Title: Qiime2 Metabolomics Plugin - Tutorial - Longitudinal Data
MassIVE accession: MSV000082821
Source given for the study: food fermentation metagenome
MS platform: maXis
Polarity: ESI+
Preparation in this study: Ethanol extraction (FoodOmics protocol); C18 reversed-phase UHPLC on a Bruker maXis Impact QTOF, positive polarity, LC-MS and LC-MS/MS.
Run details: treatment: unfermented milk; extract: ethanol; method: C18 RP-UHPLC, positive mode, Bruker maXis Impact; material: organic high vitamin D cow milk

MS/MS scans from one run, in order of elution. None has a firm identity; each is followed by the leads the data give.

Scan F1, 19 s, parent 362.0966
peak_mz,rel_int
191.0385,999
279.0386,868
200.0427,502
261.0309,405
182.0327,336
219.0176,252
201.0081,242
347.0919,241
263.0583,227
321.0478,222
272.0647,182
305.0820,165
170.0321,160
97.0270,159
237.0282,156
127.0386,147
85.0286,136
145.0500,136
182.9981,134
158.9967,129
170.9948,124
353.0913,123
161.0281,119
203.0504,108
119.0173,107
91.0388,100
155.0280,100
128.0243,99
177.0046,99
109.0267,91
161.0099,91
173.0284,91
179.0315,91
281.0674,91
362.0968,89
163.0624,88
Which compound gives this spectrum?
Neutral losses: C6H10O5 to 200.0427, C6H12O6 to 182.0327. Low-mass fragments fit 91.0388 C3H7O3+, 85.0286 C4H5O2+.

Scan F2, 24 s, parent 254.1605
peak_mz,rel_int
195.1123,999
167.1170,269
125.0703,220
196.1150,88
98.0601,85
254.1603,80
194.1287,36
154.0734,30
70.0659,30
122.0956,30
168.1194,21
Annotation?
Tentatively Verpacamide A, NC(N)=NCCCC1NC(=O)C2CCCN2C1=O or a related isomer (C11H19N5O2, [M+H]+). Likely class: Carboxylic acids and derivatives. (p = 0.68).
Possible structures for C11H19N5O2 [M+H]+ (probability): Verpacamide A, NC(N)=NCCCC1NC(=O)C2CCCN2C1=O (0.68) | none of these (0.32)
Peak formulas, by exact mass: 98.0601 C5H8NO+ | 125.0703 C6H9N2O+ | 167.1170 C9H15N2O+ (loss of C2H5N3O) | 195.1123 C10H15N2O2+ (loss of CH5N3) | 254.1603 precursor

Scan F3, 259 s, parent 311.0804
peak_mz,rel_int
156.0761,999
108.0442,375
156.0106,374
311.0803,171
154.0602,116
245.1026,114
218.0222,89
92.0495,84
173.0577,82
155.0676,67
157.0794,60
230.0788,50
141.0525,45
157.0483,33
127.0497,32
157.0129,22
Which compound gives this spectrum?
[M+H]+ of C12H14N4O4S, probably Sulfadimethoxine, COc1cc(NS(=O)(=O)c2ccc(N)cc2)nc(OC)n1. Likely class: Benzene and substituted derivatives. (p = 0.79).
Possible structures for C12H14N4O4S [M+H]+ (probability): Sulfadimethoxine, COc1cc(NS(=O)(=O)c2ccc(N)cc2)nc(OC)n1 (0.79) | sulphamoprine, COc1cc(OC)nc(NS(=O)(=O)c2ccc(N)cc2)n1 (0.09) | Sulfadoxine, COc1ncnc(NS(=O)(=O)c2ccc(N)cc2)c1OC (0.05) | none of these (0.07)
Peak formulas, by exact mass: 92.0495 C6H6N+ | 108.0442 C6H6NO+ | 154.0602 C6H8N3O2+ | 156.0106 C6H6NO2S+ | 156.0761 C6H10N3O2+ | 218.0222 C6H8N3O4S+ (loss of C6H7N) | 245.1026 C12H13N4O2+ (loss of H2O2S) | 311.0803 precursor

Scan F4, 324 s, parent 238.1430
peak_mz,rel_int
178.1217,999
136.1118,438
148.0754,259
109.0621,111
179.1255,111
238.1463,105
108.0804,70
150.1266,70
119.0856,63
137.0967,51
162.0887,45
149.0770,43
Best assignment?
Ion C13H20NO3+, likely [M+H]+ of C13H19NO3; structure open. (p = 0.85).
Peak formulas, by exact mass: 108.0804 C7H10N+ | 119.0856 C9H11+ | 136.1118 C9H14N+ | 148.0754 C9H10NO+ (loss of C4H10O2) | 150.1266 C10H16N+ (loss of C3H4O3) | 178.1217 C11H16NO+ (loss of C2H4O2)

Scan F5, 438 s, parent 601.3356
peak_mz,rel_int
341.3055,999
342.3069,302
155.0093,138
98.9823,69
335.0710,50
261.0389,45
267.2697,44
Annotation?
Probably LPI 18:0, C27H53O12P, as [M+H]+. (p = 0.78).
Peak formulas, by exact mass: 155.0093 C3H8O5P+ | 261.0389 C13H9O6+ | 335.0710 C9H20O11P+ | 341.3055 C21H41O3+

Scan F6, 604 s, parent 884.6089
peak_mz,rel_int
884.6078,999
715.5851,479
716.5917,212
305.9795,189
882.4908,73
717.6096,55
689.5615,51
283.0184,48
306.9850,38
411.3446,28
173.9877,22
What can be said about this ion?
A weak lead: Hex2Cer 34:1;O2, C46H87NO13, [M+Na]+. Another ion of the same compound would help confirm this. (p = 0.67).
Peak formulas, by exact mass: 173.9877 CH4NO9+ | 884.6078 precursor

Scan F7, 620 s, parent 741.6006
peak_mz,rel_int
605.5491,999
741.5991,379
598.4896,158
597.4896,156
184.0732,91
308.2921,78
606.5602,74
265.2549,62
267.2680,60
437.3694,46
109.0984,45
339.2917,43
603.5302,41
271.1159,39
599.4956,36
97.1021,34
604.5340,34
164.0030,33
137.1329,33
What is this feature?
Best ion formula, uncertain: C42H81N2O8+. Another ion of the same compound would help confirm this. (p = 0.77).
Peak formulas, by exact mass: 267.2680 C18H35O+ | 308.2921 C20H38NO+ | 597.4896 C39H65O4+ | 605.5491 C39H73O4+ | 741.5991 precursor

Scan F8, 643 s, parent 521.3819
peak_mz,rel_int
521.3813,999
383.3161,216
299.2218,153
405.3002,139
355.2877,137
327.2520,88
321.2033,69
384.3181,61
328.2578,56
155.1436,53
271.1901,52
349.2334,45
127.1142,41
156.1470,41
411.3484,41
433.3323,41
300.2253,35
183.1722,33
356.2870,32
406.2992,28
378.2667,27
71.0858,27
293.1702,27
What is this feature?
Ion C29H54NaO6+, likely [M+Na]+ of C29H54O6; structure open. Likely class: Glycerolipids. A better scan would help confirm this. (p = 0.92).
Peak formulas, by exact mass: 71.0858 C5H11+ | 271.1901 C15H27O4+ | 293.1702 C15H26NaO4+ | 299.2218 C17H31O4+ | 321.2033 C17H30NaO4+ | 327.2520 C19H35O4+ | 349.2334 C19H34NaO4+ | 383.3161 C23H43O4+ | 433.3323 C27H45O4+ (loss of C2H9NaO2) | 521.3813 precursor

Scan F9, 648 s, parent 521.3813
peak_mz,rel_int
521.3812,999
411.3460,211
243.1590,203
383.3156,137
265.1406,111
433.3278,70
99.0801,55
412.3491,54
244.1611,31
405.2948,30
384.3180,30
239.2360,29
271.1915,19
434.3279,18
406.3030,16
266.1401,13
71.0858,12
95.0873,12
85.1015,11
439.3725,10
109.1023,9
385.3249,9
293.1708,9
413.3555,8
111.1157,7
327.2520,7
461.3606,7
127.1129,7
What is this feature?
Best ion formula, uncertain: C29H54NaO6+.
Peak formulas, by exact mass: 71.0858 C5H11+ | 85.1015 C6H13+ | 99.0801 C6H11O+ | 239.2360 C16H31O+ | 243.1590 C13H23O4+ | 265.1406 C13H22NaO4+ | 293.1708 C15H26NaO4+ | 383.3156 C23H43O4+ | 405.2948 C23H42NaO4+ | 411.3460 C25H47O4+ | 439.3725 C25H52NaO4+ (loss of C4H2O2) | 521.3812 precursor

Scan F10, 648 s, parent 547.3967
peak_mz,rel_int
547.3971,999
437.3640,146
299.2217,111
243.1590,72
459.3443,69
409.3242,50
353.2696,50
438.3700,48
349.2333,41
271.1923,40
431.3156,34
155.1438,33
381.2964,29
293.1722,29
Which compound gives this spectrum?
Best ion formula, uncertain: C31H56NaO6+.
Peak formulas, by exact mass: 243.1590 C13H23O4+ | 299.2217 C17H31O4+ | 349.2333 C19H34NaO4+ | 353.2696 C21H37O4+ | 437.3640 C27H49O4+ | 547.3971 precursor

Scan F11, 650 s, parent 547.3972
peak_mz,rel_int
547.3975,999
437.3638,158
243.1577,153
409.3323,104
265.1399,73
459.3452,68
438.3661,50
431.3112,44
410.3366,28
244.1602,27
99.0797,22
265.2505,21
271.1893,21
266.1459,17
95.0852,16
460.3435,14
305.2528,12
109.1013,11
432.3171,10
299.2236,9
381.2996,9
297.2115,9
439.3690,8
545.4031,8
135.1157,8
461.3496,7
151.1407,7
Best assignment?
Best ion formula, uncertain: C31H56NaO6+.
Peak formulas, by exact mass: 95.0852 C7H11+ | 99.0797 C6H11O+ | 109.1013 C8H13+ | 135.1157 C10H15+ | 243.1577 C13H23O4+ | 265.1399 C13H22NaO4+ | 271.1893 C15H27O4+ | 381.2996 C23H41O4+ | 409.3323 C25H45O4+ | 431.3112 C25H44NaO4+ | 437.3638 C27H49O4+ | 547.3975 precursor

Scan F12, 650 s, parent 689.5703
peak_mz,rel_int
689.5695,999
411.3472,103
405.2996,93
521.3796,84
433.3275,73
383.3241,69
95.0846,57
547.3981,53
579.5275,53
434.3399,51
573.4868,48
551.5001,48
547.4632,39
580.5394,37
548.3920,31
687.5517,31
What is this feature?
Best ion formula, uncertain: C41H78NaO6+. (p = 0.52).
Peak formulas, by exact mass: 95.0846 C7H11+ | 411.3472 C25H47O4+ | 433.3275 C25H46NaO4+ | 521.3796 C29H54NaO6+ | 547.3981 C31H56NaO6+ | 573.4868 C35H66NaO4+ | 579.5275 C35H72NaO4+ | 689.5695 precursor

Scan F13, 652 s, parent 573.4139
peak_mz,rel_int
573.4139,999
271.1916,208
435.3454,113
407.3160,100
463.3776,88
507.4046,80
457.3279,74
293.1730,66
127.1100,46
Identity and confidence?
The ion is C33H58NaO6+. Likely class: Glycerolipids. A better scan would help confirm this. (p = 0.96).
Peak formulas, by exact mass: 407.3160 C25H43O4+ | 457.3279 C27H46NaO4+ | 463.3776 C29H51O4+ | 507.4046 C31H55O5+ (loss of C2H3NaO) | 573.4139 precursor

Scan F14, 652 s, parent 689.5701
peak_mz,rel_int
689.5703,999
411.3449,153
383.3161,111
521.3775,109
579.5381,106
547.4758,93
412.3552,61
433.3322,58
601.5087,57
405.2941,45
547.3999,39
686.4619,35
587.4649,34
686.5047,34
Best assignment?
Ion C41H78NaO6+, likely [M+Na]+ of C41H78O6; structure open. Likely class: Glycerolipids. (p = 0.90).
Peak formulas, by exact mass: 383.3161 C23H43O4+ | 405.2941 C23H42NaO4+ | 521.3775 C29H54NaO6+ | 587.4649 C35H64NaO5+ | 689.5703 precursor

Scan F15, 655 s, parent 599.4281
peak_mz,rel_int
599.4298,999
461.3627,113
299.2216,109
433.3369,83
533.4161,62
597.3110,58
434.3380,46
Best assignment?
Best ion formula, uncertain: C35H60NaO6+.
Peak formulas, by exact mass: 299.2216 C17H31O4+ | 461.3627 C29H49O4+ | 599.4298 precursor

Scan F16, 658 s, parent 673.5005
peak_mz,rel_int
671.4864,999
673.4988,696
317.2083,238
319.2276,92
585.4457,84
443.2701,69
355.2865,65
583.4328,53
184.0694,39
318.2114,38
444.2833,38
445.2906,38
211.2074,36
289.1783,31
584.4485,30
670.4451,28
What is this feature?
Best ion formula, uncertain: C39H70NaO7+. A better scan would help confirm this.
